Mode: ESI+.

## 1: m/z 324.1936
324.192|1000 = precursor
293.121|96
207.113|281 = C11H15N2O2+
179.119|542 = C10H15N2O+
179.093|90
178.086|405 = C10H12NO2+
151.122|116 = C9H15N2+
151.087|76 = C8H11N2O+
150.077|85 = C5H12NO4+
137.070|141 = C7H9N2O+
132.080|95 = C9H10N+
126.052|47
121.079|69
120.082|297 = C8H10N+
Assignment: C16H26N3O4+; most likely C16H25N3O4 as [M+H]+. No structure assigned. A better scan would help confirm this. Estimated probability 0.83. RT 181 s.

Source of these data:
Species named by the depositors: Escherichia coli
Instrument: maXis 4G
Study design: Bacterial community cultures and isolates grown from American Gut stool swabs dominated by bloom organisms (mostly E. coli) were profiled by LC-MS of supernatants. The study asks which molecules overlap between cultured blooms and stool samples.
Medium: tryptic soy broth
Material: culture supernatant
Extract: solid-phase extraction, methanol eluate
Project: AMG Bloom Attack
